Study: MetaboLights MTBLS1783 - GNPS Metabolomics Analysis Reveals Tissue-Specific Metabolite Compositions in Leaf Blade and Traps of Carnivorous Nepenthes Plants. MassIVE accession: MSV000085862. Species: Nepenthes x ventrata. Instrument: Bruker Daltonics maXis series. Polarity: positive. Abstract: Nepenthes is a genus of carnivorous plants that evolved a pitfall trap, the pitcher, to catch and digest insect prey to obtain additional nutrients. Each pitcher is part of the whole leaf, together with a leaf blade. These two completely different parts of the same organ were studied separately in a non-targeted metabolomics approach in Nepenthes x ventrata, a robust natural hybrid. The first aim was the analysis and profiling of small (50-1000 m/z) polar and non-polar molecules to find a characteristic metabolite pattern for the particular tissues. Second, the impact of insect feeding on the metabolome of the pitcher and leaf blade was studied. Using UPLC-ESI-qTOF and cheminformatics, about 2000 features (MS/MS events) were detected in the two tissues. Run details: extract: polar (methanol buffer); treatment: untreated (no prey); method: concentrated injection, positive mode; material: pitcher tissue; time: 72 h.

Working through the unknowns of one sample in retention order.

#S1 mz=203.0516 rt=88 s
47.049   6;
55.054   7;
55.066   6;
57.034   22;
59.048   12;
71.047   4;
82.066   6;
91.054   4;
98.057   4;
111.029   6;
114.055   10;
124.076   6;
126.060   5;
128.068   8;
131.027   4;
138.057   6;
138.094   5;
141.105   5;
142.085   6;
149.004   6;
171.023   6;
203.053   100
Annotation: Low-mass fragments fit 59.048 C3H7O+, 57.034 C3H5O+, 47.049 C2H7O+.

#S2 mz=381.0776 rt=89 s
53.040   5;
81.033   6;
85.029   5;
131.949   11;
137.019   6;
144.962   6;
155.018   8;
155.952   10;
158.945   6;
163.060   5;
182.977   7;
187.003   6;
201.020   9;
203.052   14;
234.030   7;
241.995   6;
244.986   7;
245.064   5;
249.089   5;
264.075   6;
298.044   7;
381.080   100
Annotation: Ion formula probably C15H18NaO10+. A better scan would help confirm this.

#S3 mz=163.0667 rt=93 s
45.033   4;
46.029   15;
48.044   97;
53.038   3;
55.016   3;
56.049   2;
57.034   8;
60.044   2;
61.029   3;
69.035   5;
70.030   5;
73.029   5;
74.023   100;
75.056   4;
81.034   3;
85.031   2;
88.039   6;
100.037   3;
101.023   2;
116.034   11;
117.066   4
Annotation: Low-mass fragments fit 88.039 C3H6NO2+.

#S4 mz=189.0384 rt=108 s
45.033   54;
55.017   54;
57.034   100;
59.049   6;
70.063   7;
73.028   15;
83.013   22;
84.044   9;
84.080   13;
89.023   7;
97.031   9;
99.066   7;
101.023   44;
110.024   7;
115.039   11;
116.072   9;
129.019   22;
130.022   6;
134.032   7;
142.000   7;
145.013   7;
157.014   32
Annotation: Precursor loses CH4O to 157.014, C2H4O2 to 129.019, C2H2O3 to 115.039. Low-mass fragments fit 57.034 C3H5O+, 55.017 C3H3O+, 45.033 C2H5O+.

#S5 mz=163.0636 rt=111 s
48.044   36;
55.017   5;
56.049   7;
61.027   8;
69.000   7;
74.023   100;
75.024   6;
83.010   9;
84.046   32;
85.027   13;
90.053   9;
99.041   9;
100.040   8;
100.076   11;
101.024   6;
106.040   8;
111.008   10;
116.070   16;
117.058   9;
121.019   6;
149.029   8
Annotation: Low-mass fragments fit 100.076 C5H10NO+, 56.049 C3H6N+.

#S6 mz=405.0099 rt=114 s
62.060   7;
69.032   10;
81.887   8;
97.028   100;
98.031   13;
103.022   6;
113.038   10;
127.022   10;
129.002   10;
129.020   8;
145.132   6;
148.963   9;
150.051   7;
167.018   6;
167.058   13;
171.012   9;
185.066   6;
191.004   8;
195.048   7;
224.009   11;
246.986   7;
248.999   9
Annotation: Tentatively Uridine 5'-diphosphate, O=c1ccn(C2OC(COP(=O)(O)OP(=O)(O)O)C(O)C2O)c(=O)[nH]1 (C9H14N2O12P2, [M+H]+). Likely class: Pyrimidine nucleotides. A better scan would help confirm this. (p = 0.52).
Chance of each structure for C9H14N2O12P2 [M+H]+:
- 0.52 Uridine 5'-diphosphate, O=c1ccn(C2OC(COP(=O)(O)OP(=O)(O)O)C(O)C2O)c(=O)[nH]1
- 0.06 O=c1ccn(C2OC(COP(=O)(O)O)C(OP(=O)(O)O)C2O)c(=O)[nH]1
- 0.42 none of these

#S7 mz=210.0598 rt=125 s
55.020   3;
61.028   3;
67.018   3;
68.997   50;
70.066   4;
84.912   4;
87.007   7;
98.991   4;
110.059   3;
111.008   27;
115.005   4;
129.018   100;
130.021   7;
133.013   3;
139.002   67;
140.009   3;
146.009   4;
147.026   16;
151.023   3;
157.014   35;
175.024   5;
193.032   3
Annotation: [M+NH4]+ of C6H8O7, probably Citric acid, O=C(O)CC(O)(CC(=O)O)C(=O)O. (p = 0.82).
Chance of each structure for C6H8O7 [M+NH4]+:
- 0.82 Citric acid, O=C(O)CC(O)(CC(=O)O)C(=O)O
- 0.18 none of these

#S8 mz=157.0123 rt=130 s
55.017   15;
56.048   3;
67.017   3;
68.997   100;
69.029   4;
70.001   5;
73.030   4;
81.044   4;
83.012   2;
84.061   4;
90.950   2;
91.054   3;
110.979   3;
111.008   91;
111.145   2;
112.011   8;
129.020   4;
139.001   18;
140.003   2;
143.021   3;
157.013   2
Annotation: Likely formula C6H4O5 ([M+H]+, ion C6H5O5+). A better scan would help confirm this. (p = 0.84).
Chance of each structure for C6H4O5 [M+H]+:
- 0.19 4-hydroxy-6-oxopyran-2-carboxylic acid, O=C(O)c1cc(O)cc(=O)o1
- 0.08 2-hydroxy-6-oxopyran-4-carboxylic acid, O=C(O)c1cc(O)oc(=O)c1
- 0.73 none of these

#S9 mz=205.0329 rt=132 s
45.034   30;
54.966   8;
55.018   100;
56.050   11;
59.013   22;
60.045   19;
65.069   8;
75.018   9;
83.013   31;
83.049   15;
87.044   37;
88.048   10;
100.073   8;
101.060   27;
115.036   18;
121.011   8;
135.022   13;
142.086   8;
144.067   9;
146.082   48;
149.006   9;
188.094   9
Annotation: Peaks explained: 87.044 C4H7O2+, 83.049 C5H7O+, 83.013 C4H3O2+, 59.013 C2H3O2+, 55.018 C3H3O+, 45.034 C2H5O+. Ion formula probably C7H9O7+. (p = 0.87)

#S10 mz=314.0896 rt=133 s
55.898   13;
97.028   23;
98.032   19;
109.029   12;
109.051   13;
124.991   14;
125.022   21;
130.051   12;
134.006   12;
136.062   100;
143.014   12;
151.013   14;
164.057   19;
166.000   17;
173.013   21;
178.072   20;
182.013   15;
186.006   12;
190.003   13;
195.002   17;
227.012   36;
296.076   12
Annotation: Tentatively 5'-Deoxy-5'-(methylsulfinyl)adenosine, C[S+]([O-])CC1OC(n2cnc3c(N)ncnc32)C(O)C1O (C11H15N5O4S, [M+H]+). A better scan would help confirm this. (p = 0.68).
Chance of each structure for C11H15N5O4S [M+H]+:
- 0.68 5'-Deoxy-5'-(methylsulfinyl)adenosine, C[S+]([O-])CC1OC(n2cnc3c(N)ncnc32)C(O)C1O
- 0.32 none of these

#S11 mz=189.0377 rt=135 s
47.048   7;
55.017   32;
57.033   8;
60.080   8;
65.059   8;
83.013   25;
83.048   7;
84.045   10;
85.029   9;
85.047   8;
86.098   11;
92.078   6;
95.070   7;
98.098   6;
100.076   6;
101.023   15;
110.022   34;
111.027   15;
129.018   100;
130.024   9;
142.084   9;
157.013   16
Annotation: Precursor loses CH4O to 157.013, C2H4O2 to 129.018. Low-mass fragments fit 101.023 C4H5O3+, 57.033 C3H5O+, 55.017 C3H3O+.

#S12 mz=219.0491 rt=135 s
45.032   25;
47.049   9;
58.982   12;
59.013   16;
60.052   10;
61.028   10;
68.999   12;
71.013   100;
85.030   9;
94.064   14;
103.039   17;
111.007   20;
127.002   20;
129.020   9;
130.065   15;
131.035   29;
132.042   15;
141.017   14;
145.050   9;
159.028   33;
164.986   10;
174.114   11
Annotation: Ion formula probably C8H11O7+. (p = 0.87).
Chance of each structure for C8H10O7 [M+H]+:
- 0.06 CC(=O)C(OC1(O)CC2OC1O2)C(=O)O
- 0.04 CC(=O)OC1OC2C(O)C(=O)OC2C1O
- 0.04 dimethyl (2S,3S)-3-hydroxy-5-oxooxolane-2,3-dicarboxylate, COC(=O)C1OC(=O)CC1(O)C(=O)OC (in silico)
- 0.86 none of these

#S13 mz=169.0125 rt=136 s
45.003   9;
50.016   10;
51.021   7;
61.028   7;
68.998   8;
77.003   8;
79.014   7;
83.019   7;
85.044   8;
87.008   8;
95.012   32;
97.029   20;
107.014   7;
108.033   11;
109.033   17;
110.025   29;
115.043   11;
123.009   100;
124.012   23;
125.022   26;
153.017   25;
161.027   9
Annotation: The ion is C7H5O5+. A better scan would help confirm this.

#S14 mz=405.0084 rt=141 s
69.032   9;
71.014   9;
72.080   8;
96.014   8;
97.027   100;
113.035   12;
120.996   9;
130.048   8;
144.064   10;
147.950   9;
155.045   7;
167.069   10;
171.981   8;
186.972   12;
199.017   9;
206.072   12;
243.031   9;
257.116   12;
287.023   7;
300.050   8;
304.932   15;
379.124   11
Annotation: Peaks explained: 144.064 C6H10NO3+, 113.035 C2H10O3P+, 97.027 C5H5O2+. Tentatively Uridine 5'-diphosphate, O=c1ccn(C2OC(COP(=O)(O)OP(=O)(O)O)C(O)C2O)c(=O)[nH]1 (C9H14N2O12P2, [M+H]+). Likely class: Pyrimidine nucleotides. (p = 0.58).
Chance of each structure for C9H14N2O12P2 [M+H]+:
- 0.58 Uridine 5'-diphosphate, O=c1ccn(C2OC(COP(=O)(O)OP(=O)(O)O)C(O)C2O)c(=O)[nH]1
- 0.07 O=c1ccn(C2OC(COP(=O)(O)O)C(OP(=O)(O)O)C2O)c(=O)[nH]1
- 0.04 O=c1cc(P(=O)(O)O)n(C2OC(COP(=O)(O)O)C(O)C2O)c(=O)[nH]1
- 0.31 none of these

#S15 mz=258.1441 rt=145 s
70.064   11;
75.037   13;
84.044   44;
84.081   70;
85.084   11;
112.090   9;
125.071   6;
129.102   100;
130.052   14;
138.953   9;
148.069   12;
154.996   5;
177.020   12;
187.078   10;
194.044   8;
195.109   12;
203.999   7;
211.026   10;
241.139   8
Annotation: Likely formula C11H19N3O4 ([M+H]+, ion C11H20N3O4+). Likely class: Carboxylic acids and derivatives. A better scan would help confirm this. (p = 0.71)

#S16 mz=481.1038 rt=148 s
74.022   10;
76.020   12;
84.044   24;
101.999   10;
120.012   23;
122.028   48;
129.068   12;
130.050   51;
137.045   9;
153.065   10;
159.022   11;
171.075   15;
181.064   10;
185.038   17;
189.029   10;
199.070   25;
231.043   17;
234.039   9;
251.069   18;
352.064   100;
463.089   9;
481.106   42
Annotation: Precursor loses C5H7NO3 to 352.064. Low-mass fragments fit 171.075 C7H11N2O3+, 130.050 C5H8NO3+, 84.044 C4H6NO+.

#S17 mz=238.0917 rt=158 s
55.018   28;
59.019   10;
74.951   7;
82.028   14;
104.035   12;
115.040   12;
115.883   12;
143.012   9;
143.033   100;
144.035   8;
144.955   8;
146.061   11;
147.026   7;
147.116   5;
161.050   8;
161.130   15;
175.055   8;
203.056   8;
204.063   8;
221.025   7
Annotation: Likely formula C8H12O7 ([M+NH4]+, ion C8H16NO7+). A better scan would help confirm this. (p = 0.92).
Chance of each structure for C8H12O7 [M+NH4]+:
- 0.06 dimethyl (2R)-2-(formyloxymethyl)-2-hydroxybutanedioate, COC(=O)CC(O)(COC=O)C(=O)OC
- 0.05 dimethyl citrate, COC(=O)CC(O)(CC(=O)O)C(=O)OC
- 0.89 none of these

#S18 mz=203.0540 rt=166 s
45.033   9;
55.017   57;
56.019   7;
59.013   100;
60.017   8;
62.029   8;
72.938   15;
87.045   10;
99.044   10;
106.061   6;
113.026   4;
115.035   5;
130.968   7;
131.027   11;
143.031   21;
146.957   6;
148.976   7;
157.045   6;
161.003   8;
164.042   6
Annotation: The ion is C8H11O6+. A better scan would help confirm this. (p = 0.94)

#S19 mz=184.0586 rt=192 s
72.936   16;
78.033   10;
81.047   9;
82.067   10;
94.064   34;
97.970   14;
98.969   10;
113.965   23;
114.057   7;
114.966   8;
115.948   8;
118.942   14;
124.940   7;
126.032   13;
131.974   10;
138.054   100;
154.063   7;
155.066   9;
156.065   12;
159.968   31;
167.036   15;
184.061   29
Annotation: The ion is C8H10NO4+. A better scan would help confirm this.

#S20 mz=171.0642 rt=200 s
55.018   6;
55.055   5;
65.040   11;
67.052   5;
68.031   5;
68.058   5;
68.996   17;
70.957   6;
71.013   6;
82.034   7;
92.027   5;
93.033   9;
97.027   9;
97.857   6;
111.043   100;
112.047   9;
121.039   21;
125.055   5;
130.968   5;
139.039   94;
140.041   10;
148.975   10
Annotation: Likely formula C8H10O4 ([M+H]+, ion C8H11O4+). A better scan would help confirm this. (p = 0.86)

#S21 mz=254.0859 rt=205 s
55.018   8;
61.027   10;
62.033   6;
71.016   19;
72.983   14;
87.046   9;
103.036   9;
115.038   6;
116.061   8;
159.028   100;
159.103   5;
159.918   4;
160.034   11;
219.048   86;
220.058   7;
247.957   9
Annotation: Ion formula probably C8H16NO8+. A better scan would help confirm this. (p = 0.84)

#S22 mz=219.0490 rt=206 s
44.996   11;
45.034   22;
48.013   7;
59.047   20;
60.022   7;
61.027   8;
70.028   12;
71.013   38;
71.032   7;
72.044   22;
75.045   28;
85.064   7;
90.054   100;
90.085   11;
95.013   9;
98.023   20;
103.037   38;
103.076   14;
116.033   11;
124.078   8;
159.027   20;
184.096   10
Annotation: The ion is C8H11O7+. A better scan would help confirm this. Some main peaks are unassigned, so the spectrum may be mixed.
